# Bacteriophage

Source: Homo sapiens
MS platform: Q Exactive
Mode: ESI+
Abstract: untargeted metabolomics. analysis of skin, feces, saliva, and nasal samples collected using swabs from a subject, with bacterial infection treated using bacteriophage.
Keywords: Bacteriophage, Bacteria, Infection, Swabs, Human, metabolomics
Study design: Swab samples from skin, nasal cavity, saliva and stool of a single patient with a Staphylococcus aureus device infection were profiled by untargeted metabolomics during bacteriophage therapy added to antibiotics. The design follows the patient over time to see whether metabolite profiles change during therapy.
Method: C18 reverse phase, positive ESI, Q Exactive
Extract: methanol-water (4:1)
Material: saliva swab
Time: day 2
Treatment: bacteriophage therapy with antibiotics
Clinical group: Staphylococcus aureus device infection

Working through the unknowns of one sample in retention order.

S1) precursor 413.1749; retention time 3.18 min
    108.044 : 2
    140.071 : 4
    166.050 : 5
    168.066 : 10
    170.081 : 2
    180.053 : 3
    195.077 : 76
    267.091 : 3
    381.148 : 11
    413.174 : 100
Neutral losses: CH4O to 381.148. Low-mass fragments fit 168.066 C8H10NO3+. Formula: undetermined. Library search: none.

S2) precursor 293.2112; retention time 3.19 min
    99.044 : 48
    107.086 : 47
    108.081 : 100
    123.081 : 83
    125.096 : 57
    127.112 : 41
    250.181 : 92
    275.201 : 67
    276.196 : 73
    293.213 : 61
Neutral losses: H2O to 275.201. Low-mass fragments fit 127.112 C8H15O+, 125.096 C8H13O+, 123.081 C8H11O+, 107.086 C8H11+, 99.044 C5H7O2+. Formula: undetermined. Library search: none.

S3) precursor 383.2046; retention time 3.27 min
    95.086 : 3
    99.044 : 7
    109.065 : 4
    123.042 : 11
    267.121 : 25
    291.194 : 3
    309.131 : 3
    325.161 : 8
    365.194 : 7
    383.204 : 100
Best ion formula, uncertain: C18H32NaO7+. Estimated probability 0.65.
Peak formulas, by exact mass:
95.086 = C7H11+
99.044 = C5H7O2+
109.065 = C7H9O+
123.042 = C5H8NaO2+
267.121 = C12H20NaO5+ (loss of C6H12O2)
291.194 = C16H28NaO3+ (loss of C2H4O4)
309.131 = C14H22NaO6+ (loss of C4H10O)
365.194 = C18H30NaO6+ (loss of H2O)
383.204 = precursor

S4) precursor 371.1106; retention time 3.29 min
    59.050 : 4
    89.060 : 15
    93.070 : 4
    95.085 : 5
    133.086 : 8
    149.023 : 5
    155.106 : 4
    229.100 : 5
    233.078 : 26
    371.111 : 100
Best ion formula, uncertain: C18H20NaO7+. Estimated probability 0.72.
Peak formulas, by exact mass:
59.050 = C3H7O+
89.060 = C4H9O2+
93.070 = C7H9+
95.085 = C7H11+
133.086 = C6H13O3+
149.023 = C8H5O3+
233.078 = C11H14NaO4+ (loss of C7H6O3)
371.111 = precursor

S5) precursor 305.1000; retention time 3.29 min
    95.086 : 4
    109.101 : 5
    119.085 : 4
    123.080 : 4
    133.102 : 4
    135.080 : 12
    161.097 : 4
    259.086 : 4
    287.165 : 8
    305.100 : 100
Low-mass fragments fit 135.080 C9H11O+, 133.102 C10H13+, 123.080 C8H11O+, 119.085 C9H11+, 109.101 C8H13+, 95.086 C7H11+. Formula: undetermined. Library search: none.

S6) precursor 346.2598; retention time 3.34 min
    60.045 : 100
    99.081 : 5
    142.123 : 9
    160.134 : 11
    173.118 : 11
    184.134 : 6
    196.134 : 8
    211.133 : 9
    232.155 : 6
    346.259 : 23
Best ion formula, uncertain: C18H36NO5+. A better scan would help confirm this. Estimated probability 0.65.
Peak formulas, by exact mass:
99.081 = C6H11O+
160.134 = C8H18NO2+ (loss of C10H18O3)
173.118 = C9H17O3+ (loss of C9H19NO2)
184.134 = C10H18NO2+ (loss of C8H18O3)
232.155 = C11H22NO4+ (loss of C7H14O)
346.259 = precursor

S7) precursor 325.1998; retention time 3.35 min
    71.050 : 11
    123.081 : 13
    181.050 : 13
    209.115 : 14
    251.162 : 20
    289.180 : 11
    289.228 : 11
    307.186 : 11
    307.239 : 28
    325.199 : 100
Neutral losses: 2 H2O to 289.180. Low-mass fragments fit 123.081 C8H11O+, 71.050 C4H7O+. Formula: undetermined. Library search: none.

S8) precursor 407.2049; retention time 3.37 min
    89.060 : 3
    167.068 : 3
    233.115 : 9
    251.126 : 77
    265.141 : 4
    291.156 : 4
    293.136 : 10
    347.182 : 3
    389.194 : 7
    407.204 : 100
Best ion formula, uncertain: C20H32NaO7+. A better scan would help confirm this. Estimated probability 0.70.
Peak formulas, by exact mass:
89.060 = C4H9O2+
167.068 = C7H12NaO3+
233.115 = C12H18NaO3+ (loss of C8H14O4)
251.126 = C12H20NaO4+ (loss of C8H12O3)
265.141 = C13H22NaO4+ (loss of C7H10O3)
293.136 = C14H22NaO5+ (loss of C6H10O2)
347.182 = C18H28NaO5+ (loss of C2H4O2)
389.194 = C20H30NaO6+ (loss of H2O)
407.204 = precursor

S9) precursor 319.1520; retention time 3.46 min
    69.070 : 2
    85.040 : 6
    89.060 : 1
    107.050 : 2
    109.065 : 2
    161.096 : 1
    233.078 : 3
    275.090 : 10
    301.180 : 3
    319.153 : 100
Best ion formula, uncertain: C16H24NaO5+. Estimated probability 0.65.
Possible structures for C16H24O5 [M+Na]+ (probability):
COC(=O)C1CCC2C(C)C3(CCC2(C)C1=O)OCCO3 8%
Talaperoxide A, CC(=O)OC1CCC23CC1OOC2(C)C(=O)CCC3(C)C 5%
something else 87%
Peak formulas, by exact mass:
69.070 = C5H9+
89.060 = C4H9O2+
107.050 = C7H7O+
109.065 = C7H9O+
161.096 = C11H13O+ (loss of C5H11NaO4)
233.078 = C11H14NaO4+ (loss of C5H10O)
275.090 = C13H16NaO5+ (loss of C3H8)
319.153 = precursor

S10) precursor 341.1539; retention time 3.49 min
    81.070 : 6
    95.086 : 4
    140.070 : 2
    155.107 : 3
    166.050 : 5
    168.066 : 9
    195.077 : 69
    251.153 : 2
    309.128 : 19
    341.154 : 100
Neutral losses: CH4O to 309.128. Low-mass fragments fit 168.066 C8H10NO3+, 95.086 C7H11+, 81.070 C6H9+. Formula: undetermined. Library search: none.

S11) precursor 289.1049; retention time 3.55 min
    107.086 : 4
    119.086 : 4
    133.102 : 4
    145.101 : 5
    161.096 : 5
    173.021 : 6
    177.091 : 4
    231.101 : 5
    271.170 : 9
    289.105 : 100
C14H18NaO5+; most likely C14H18O5 as [M+Na]+. No structure assigned. Estimated probability 0.73.
Peak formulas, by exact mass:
107.086 = C8H11+ (loss of C6H7NaO5)
119.086 = C9H11+ (loss of C5H7NaO5)
133.102 = C10H13+ (loss of C4H5NaO5)
145.101 = C11H13+ (loss of C3H5NaO5)
161.096 = C11H13O+ (loss of C3H5NaO4)
173.021 = C8H6NaO3+ (loss of C6H12O2)
177.091 = C11H13O2+ (loss of C3H5NaO3)
231.101 = C14H15O3+ (loss of H3NaO2)
289.105 = precursor

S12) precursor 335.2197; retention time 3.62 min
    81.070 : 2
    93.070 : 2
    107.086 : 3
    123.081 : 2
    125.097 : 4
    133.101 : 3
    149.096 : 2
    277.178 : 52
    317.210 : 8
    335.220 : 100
C18H32NaO4+; most likely C18H32O4 as [M+Na]+. No structure assigned. A better scan would help confirm this. Estimated probability 0.90.
Peak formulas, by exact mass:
107.086 = C8H11+
125.097 = C8H13O+
133.101 = C10H13+
149.096 = C10H13O+ (loss of C8H19NaO3)
277.178 = C15H26NaO3+ (loss of C3H6O)
317.210 = C18H30NaO3+ (loss of H2O)
335.220 = precursor

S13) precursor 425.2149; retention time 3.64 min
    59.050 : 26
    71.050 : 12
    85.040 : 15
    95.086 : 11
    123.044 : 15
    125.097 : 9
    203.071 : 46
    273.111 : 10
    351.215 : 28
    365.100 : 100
Neutral losses: C2H2O3 to 351.215. Low-mass fragments fit 125.097 C8H13O+, 123.044 C7H7O2+, 95.086 C7H11+, 85.040 C3H5N2O+, 71.050 C4H7O+, 59.050 C3H7O+. Formula: undetermined. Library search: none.

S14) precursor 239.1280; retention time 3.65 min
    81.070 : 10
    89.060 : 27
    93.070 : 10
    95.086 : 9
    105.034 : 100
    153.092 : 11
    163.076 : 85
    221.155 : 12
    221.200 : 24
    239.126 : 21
C13H19O4+; most likely C13H18O4 as [M+H]+. No structure assigned. Class: Benzene and substituted derivatives. Estimated probability 0.76.
Peak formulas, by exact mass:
81.070 = C6H9+ (loss of C7H10O4)
89.060 = C4H9O2+ (loss of C9H10O2)
93.070 = C7H9+ (loss of C6H10O4)
95.086 = C7H11+ (loss of C6H8O4)
105.034 = C7H5O+ (loss of C6H14O3)
153.092 = C9H13O2+ (loss of C4H6O2)
163.076 = C10H11O2+ (loss of C3H8O2)
239.126 = precursor

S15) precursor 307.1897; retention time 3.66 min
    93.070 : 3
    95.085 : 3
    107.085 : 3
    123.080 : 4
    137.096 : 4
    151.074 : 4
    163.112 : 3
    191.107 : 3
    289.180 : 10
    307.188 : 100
Neutral losses: H2O to 289.180. Ranked ion formulas (unconfirmed): C18H27O4+ (score 0.90, explains 86%). If C18H27O4+: fragments: 289.180 C18H25O3+, 191.107 C12H15O2+, 163.112 C11H15O+, 137.096 C9H13O+, 123.080 C8H11O+, 107.085 C8H11+, 95.085 C7H11+, 93.070 C7H9+. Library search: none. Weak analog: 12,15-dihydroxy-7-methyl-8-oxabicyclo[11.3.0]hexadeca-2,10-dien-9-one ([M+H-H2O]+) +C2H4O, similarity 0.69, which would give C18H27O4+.

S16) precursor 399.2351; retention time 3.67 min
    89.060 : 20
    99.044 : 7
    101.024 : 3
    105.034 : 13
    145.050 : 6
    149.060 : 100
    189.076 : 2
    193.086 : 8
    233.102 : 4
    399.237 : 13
C19H36NaO7+; most likely C19H36O7 as [M+Na]+. No structure assigned. A better scan would help confirm this. Estimated probability 0.81.
Peak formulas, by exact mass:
89.060 = C4H9O2+
99.044 = C5H7O2+
105.034 = C7H5O+
145.050 = C6H9O4+
149.060 = C9H9O2+
193.086 = C11H13O3+
233.102 = C10H17O6+ (loss of C9H19NaO)
399.237 = precursor

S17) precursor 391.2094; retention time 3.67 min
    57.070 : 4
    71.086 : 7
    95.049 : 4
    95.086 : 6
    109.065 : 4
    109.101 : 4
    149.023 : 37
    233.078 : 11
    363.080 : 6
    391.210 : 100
C20H32NaO6+; most likely C20H32O6 as [M+Na]+. No structure assigned. Estimated probability 0.82.
Peak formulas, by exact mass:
57.070 = C4H9+
71.086 = C5H11+
95.049 = C6H7O+
95.086 = C7H11+
109.065 = C7H9O+
109.101 = C8H13+
149.023 = C8H5O3+
233.078 = C11H14NaO4+ (loss of C9H18O2)
391.210 = precursor

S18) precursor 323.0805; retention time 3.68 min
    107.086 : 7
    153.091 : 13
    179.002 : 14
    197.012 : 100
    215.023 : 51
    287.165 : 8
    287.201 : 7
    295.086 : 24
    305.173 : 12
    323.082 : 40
Likely metal adduct ion. A better scan would help confirm this. Estimated probability 0.69.

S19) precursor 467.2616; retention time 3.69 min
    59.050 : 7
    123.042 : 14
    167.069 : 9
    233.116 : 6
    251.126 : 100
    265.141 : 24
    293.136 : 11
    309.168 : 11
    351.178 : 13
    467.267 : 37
Best ion formula, uncertain: C23H40NaO8+. Estimated probability 0.70.
Peak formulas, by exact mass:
59.050 = C3H7O+
123.042 = C5H8NaO2+
167.069 = C7H12NaO3+
233.116 = C12H18NaO3+
251.126 = C12H20NaO4+
265.141 = C13H22NaO4+
293.136 = C14H22NaO5+ (loss of C9H18O3)
309.168 = C15H26NaO5+ (loss of C8H14O3)
351.178 = C17H28NaO6+ (loss of C6H12O2)
467.267 = precursor

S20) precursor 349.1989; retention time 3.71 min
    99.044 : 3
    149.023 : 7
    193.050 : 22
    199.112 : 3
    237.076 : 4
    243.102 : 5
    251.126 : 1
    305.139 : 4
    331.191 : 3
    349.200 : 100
Best ion formula, uncertain: C18H30NaO5+.

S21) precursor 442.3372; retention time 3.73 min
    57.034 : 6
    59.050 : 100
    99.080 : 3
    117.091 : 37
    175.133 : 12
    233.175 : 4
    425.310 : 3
Likely PPG (7), CC(O)COC(C)COC(C)COC(C)COC(C)COC(C)COC(C)CO (C21H44O8, [M+NH4]+). Class: Organooxygen compounds. Estimated probability 0.86.
Possible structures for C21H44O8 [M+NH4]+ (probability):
PPG (7), CC(O)COC(C)COC(C)COC(C)COC(C)COC(C)COC(C)CO 86%
CC(O)COCC(C)OCC(C)OCC(C)OCC(C)OCC(C)OCC(C)O 3%
something else 11%
Peak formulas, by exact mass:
57.034 = C3H5O+
59.050 = C3H7O+
117.091 = C6H13O2+
175.133 = C9H19O3+
233.175 = C12H25O4+

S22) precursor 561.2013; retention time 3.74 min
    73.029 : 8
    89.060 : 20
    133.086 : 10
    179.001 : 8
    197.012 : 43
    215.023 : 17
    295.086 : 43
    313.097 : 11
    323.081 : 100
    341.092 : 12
Low-mass fragments fit 133.086 C6H13O3+, 89.060 C4H9O2+, 73.029 C3H5O2+. Commonly read as 89.060 (polyethylene glycol unit), though other structures fit. Formula: undetermined. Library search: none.

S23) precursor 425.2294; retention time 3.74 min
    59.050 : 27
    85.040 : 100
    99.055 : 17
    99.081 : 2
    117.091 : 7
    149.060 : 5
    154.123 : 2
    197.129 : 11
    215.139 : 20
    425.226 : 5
Low-mass fragments fit 117.091 C6H13O2+, 99.055 C4H7N2O+, 85.040 C3H5N2O+, 59.050 C3H7O+. Ranked ion formulas (unconfirmed): C21H33N2O7+ (score 0.19, explains 100%). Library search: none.

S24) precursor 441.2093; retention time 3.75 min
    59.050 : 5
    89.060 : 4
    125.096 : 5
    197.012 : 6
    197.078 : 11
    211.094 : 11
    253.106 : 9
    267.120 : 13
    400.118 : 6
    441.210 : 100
C20H34NaO9+; most likely C20H34O9 as [M+Na]+. No structure assigned. A better scan would help confirm this. Estimated probability 0.91.
Peak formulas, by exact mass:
59.050 = C3H7O+
89.060 = C4H9O2+
125.096 = C8H13O+
197.078 = C8H14NaO4+
211.094 = C9H16NaO4+
253.106 = C11H18NaO5+ (loss of C9H16O4)
267.120 = C12H20NaO5+ (loss of C8H14O4)
441.210 = precursor

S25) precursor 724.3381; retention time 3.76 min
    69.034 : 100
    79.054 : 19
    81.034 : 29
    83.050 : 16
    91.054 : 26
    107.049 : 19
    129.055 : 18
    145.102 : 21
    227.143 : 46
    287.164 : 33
Best ion formula, uncertain: C32H54NO17+. Estimated probability 0.56.
Peak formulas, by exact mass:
69.034 = C4H5O+
79.054 = C6H7+
81.034 = C5H5O+
83.050 = C5H7O+
91.054 = C7H7+
107.049 = C7H7O+
129.055 = C6H9O3+
145.102 = C11H13+
227.143 = C16H19O+
287.164 = C18H23O3+

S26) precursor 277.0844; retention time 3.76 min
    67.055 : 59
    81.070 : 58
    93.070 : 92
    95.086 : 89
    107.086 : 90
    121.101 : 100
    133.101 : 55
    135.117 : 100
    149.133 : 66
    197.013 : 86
Low-mass fragments fit 135.117 C10H15+, 133.101 C10H13+, 121.101 C9H13+, 107.086 C8H11+, 95.086 C7H11+, 93.070 C7H9+, 81.070 C6H9+, 67.055 C5H7+. Formula: undetermined. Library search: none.

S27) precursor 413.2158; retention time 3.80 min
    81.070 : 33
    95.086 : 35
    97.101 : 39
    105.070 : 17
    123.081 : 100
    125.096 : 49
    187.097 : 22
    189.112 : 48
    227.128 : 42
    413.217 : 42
Low-mass fragments fit 125.096 C8H13O+, 123.081 C8H11O+, 105.070 C8H9+, 97.101 C7H13+, 95.086 C7H11+, 81.070 C6H9+. Ranked ion formulas (unconfirmed): C21H33O8+ (score 0.18, explains 93%). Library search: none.

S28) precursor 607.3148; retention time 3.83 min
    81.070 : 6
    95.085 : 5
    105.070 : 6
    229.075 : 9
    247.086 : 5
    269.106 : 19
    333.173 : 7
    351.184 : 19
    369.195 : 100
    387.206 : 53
C33H43N4O7+; most likely C33H42N4O7 as [M+H]+. No structure assigned. A better scan would help confirm this. Estimated probability 0.80.
Peak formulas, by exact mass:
81.070 = C6H9+
95.085 = C7H11+
105.070 = C8H9+
247.086 = C16H11N2O+
351.184 = C22H25NO3+•
369.195 = C22H27NO4+•
387.206 = C22H29NO5+•

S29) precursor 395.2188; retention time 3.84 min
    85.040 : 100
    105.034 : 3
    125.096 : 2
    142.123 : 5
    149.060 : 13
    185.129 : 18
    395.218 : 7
Low-mass fragments fit 142.123 C8H16NO+, 85.040 C3H5N2O+. Ranked ion formulas (unconfirmed): C20H31N2O6+ (score 0.22, explains 100%); C21H27N6O2+ (score 0.09, explains 93%). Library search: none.

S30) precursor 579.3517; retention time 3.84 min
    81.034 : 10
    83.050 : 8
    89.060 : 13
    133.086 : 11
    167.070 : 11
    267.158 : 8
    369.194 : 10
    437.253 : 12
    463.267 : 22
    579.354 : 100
Low-mass fragments fit 133.086 C6H13O3+, 89.060 C4H9O2+, 83.050 C5H7O+, 81.034 C5H5O+. Commonly read as 133.086 (polyethylene glycol unit), 89.060 (polyethylene glycol unit), though other structures fit. Formula: undetermined. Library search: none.

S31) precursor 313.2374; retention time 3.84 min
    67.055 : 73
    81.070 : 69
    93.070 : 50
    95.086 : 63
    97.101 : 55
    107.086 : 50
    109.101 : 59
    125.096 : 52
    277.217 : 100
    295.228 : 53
C18H33O4+; most likely C18H32O4 as [M+H]+. No structure assigned. Estimated probability 0.78.
Peak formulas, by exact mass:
67.055 = C5H7+
81.070 = C6H9+
93.070 = C7H9+
95.086 = C7H11+
97.101 = C7H13+
107.086 = C8H11+
109.101 = C8H13+
125.096 = C8H13O+ (loss of C10H20O3)
277.217 = C18H29O2+ (loss of 2 H2O)
295.228 = C18H31O3+ (loss of H2O)

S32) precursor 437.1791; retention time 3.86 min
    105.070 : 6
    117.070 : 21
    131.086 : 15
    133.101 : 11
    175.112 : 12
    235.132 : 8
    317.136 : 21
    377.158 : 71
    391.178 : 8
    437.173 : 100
Neutral losses: C2H4O2 to 377.158. Low-mass fragments fit 133.101 C10H13+, 131.086 C10H11+, 117.070 C9H9+, 105.070 C8H9+. Formula: undetermined. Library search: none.

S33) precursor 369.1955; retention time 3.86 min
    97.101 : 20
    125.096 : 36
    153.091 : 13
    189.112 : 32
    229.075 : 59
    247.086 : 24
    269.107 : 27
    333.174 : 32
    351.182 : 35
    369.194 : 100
Neutral losses: 2 H2O to 333.174. Low-mass fragments fit 125.096 C8H13O+, 97.101 C7H13+. Formula: undetermined. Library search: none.

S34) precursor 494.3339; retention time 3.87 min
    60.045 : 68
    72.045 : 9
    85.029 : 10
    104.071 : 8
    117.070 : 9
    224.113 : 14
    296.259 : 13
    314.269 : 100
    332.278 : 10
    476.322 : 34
C24H48NO9+; most likely C24H47NO9 as [M+H]+. No structure assigned. Estimated probability 0.72.
Peak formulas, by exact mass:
60.045 = C2H6NO+
72.045 = C3H6NO+
85.029 = C4H5O2+
104.071 = C4H10NO2+
117.070 = C9H9+
224.113 = C8H18NO6+
296.259 = C18H34NO2+ (loss of C6H14O7)
314.269 = C18H36NO3+ (loss of C6H12O6)
476.322 = C24H46NO8+ (loss of H2O)
